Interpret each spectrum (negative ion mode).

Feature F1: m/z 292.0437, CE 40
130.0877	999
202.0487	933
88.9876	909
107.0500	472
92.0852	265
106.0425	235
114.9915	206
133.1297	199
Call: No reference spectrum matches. Ranked ion formulas (unconfirmed): C6H15NO10P- 0.59. Under C6H15NO10P-: peaks explained: 202.0487 C4H13NO6P-, 88.9876 C2HO4-. Observed at 3.4 min.

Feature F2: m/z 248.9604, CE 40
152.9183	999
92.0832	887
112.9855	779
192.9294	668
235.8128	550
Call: Likely inorganic or metal-containing ion. Observed at 2.2 min.

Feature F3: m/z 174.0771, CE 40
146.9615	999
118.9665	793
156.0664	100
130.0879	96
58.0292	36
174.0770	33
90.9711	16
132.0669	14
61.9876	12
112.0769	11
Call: The ion is C7H12NO4-. Some main peaks are unassigned, so the spectrum may be mixed. Observed at 2.2 min.

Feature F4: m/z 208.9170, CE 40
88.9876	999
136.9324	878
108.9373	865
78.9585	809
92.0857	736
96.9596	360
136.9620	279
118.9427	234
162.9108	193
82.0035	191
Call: Likely inorganic or metal-containing ion. Observed at 5.3 min.

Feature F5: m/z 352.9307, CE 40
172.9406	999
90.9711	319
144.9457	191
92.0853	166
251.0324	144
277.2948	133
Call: Likely inorganic or metal-containing ion. Observed at 3.5 min.

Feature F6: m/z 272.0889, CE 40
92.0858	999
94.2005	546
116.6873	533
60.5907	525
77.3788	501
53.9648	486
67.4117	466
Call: The ion is C10H14N3O6-. A better scan would help confirm this. Some main peaks are unassigned, so the spectrum may be mixed. Observed at 2.3 min.

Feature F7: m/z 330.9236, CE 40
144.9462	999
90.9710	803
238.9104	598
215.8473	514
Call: Likely inorganic or metal-containing ion. Observed at 3.6 min.

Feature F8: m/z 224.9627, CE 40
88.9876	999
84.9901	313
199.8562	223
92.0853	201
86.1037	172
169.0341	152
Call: Ion formula probably C6H6ClO5S-. Another ion of the same compound would help confirm this. Some main peaks are unassigned, so the spectrum may be mixed. Observed at 4.4 min.

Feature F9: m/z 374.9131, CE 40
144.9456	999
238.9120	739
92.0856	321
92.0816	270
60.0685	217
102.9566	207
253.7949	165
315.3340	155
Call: Likely inorganic or metal-containing ion. Observed at 5.4 min.

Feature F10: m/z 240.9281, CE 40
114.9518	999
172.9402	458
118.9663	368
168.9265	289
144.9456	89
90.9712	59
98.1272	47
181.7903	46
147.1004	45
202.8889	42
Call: Likely inorganic or metal-containing ion. Observed at 3.5 min.

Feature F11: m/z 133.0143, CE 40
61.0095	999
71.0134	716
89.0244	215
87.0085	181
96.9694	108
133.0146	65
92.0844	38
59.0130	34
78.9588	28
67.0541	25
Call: The ion is C4H5O5-. Observed at 2.5 min.
Peaks: 71.0134 C3H3O2- loss of CH2O3; 87.0085 C3H3O3- loss of CH2O2; 89.0244 C3H5O3- loss of CO2; 133.0146 precursor

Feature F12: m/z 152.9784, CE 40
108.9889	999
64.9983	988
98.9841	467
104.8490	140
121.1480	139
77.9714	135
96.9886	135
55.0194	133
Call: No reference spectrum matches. No confident formula. Losses from the precursor: CO2 to 108.9889. Observed at 3.3 min.

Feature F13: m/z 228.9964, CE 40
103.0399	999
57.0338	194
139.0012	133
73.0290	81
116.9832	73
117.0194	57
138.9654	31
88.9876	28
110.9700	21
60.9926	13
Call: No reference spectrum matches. No confident formula. The spectrum may be mixed. Observed at 2.3 min.

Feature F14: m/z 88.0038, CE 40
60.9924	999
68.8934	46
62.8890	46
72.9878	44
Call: Ion formula probably C2H2NO3-. Observed at 2.1 min.
Candidates for C2H3NO3 [M-H]-, with the chance of each: 0.30 Oxamic acid, NC(=O)C(=O)O; 0.70 none of these
Peaks: 60.9924 CHO3- loss of HCN

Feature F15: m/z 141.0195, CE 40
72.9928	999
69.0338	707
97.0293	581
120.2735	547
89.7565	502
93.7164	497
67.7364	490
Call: Likely formula C6H6O4 ([M-H]-, ion C6H5O4-). Observed at 2.7 min.
Candidates for C6H6O4 [M-H]-, with the chance of each: 0.33 cis,cis-muconic acid, O=C(O)C=CC=CC(=O)O; 0.07 2-Hydroxymuconate semialdehyde, O=C(O)C(=O)C=CC=CO; 0.60 none of these
Peaks: 69.0338 C4H5O- loss of C2O3; 72.9928 C2HO3- loss of C4H4O; 97.0293 C5H5O2- loss of CO2

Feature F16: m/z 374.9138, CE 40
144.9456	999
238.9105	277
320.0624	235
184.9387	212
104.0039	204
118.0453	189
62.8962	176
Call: Likely inorganic or metal-containing ion. Observed at 2.4 min.

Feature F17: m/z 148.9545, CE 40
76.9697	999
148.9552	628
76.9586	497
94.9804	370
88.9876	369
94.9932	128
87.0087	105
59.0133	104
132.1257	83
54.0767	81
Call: Likely inorganic or metal-containing ion. Observed at 4.4 min.

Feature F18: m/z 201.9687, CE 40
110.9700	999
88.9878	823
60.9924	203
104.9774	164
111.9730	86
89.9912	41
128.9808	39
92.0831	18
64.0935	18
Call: Likely inorganic or metal-containing ion. Observed at 4.6 min.

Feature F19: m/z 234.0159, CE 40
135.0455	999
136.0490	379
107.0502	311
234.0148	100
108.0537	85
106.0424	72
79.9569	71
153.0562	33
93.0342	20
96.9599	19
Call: Likely formula C8H10O6S ([M-H]-, ion C8H9O6S-). Class: Organic sulfuric acids and derivatives. The selected precursor is its M+1 isotope peak. Observed at 2.6 min.

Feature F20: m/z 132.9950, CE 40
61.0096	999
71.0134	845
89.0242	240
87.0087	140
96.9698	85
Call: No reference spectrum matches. No confident formula. The spectrum may be mixed. Observed at 4.8 min.

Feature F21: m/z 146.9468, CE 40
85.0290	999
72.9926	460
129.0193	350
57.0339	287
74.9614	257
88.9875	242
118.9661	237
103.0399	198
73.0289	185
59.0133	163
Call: Likely inorganic or metal-containing ion. A better scan would help confirm this. The spectrum may be mixed. Observed at 2.4 min.

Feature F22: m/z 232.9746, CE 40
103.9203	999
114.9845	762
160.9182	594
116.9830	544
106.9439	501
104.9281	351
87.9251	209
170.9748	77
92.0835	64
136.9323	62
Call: Likely inorganic or metal-containing ion. The spectrum may be mixed. Observed at 5.4 min.

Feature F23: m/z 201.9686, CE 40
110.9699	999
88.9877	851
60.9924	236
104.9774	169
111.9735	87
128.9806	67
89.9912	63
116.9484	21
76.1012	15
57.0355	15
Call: Likely inorganic or metal-containing ion. Observed at 3.9 min.

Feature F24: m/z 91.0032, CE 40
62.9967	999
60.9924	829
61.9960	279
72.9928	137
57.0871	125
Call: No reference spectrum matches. No confident formula. Losses from the precursor: H2O to 72.9928, CH2O to 60.9924. Observed at 3.1 min.

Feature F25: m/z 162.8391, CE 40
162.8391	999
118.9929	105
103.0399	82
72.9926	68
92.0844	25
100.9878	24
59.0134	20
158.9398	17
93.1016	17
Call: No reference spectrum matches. No confident formula. Observed at 2.3 min.

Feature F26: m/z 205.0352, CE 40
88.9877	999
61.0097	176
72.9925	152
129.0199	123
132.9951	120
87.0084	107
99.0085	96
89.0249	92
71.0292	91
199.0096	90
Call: Ion formula probably C7H9O7-. Observed at 2.2 min.
Peaks: 72.9925 C2HO3-; 87.0084 C3H3O3-; 88.9877 C2HO4-; 89.0249 C3H5O3-; 99.0085 C4H3O3-; 129.0199 C5H5O4- loss of C2H4O3

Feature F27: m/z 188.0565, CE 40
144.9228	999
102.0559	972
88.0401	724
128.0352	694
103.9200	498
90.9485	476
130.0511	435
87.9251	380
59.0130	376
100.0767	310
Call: The ion is C7H10NO5-. Class: Carboxylic acids and derivatives. Observed at 2.2 min.
Peaks: 59.0130 C2H3O2-; 88.0401 C3H6NO2-; 100.0767 C5H10NO- loss of C2O4; 102.0559 C4H8NO2- loss of C3H2O3; 128.0352 C5H6NO3- loss of C2H4O2; 130.0511 C5H8NO3- loss of C2H2O2

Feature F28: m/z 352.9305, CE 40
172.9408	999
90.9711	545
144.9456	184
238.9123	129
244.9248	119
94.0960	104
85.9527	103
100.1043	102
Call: Likely inorganic or metal-containing ion. Observed at 5.3 min.

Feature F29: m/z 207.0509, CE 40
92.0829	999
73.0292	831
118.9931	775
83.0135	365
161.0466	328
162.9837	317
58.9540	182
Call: The ion is C7H11O7-. Some main peaks are unassigned, so the spectrum may be mixed. Observed at 2.4 min.

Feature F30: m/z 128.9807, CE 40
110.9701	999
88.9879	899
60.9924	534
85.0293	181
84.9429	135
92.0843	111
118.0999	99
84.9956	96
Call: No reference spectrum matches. No confident formula. Losses from the precursor: H2O to 110.9701. The spectrum may be mixed. Observed at 2.1 min.

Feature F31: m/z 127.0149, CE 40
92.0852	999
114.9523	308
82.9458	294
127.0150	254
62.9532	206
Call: Ion formula probably C4H3N2O3-. Some main peaks are unassigned, so the spectrum may be mixed. Observed at 3.0 min.

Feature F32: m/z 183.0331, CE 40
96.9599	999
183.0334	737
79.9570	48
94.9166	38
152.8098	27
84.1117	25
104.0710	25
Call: Likely formula C5H12O5S ([M-H]-, ion C5H11O5S-). Class: Organic sulfuric acids and derivatives. Observed at 2.5 min.
Candidates for C5H12O5S [M-H]-, with the chance of each: 0.07 1-hydroxypentan-3-yl hydrogen sulfate, CCC(CCO)OS(=O)(=O)O; 0.06 (3-methoxy-2-methylpropyl) hydrogen sulfate, COCC(C)COS(=O)(=O)O; 0.04 4-hydroxypentyl hydrogen sulfate, CC(O)CCCOS(=O)(=O)O; 0.04 1-methoxybutan-2-yl hydrogen sulfate, CCC(COC)OS(=O)(=O)O; 0.79 none of these
Peaks: 96.9599 HO4S- loss of C5H10O; 183.0334 precursor

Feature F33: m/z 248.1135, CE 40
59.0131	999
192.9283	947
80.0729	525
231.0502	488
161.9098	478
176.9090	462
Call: Ion formula probably C10H18NO6-. A better scan would help confirm this. Some main peaks are unassigned, so the spectrum may be mixed. Observed at 4.8 min.

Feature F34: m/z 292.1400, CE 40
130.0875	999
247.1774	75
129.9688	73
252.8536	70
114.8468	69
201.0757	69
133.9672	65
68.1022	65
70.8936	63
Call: Ion formula probably C12H22NO7-. Observed at 3.0 min.
Peaks: 130.0875 C6H12NO2-

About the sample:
Source: Canis lupus familiaris
Mass spectrometer: Thermo Q Exactive Orbitrap
Material: serum
This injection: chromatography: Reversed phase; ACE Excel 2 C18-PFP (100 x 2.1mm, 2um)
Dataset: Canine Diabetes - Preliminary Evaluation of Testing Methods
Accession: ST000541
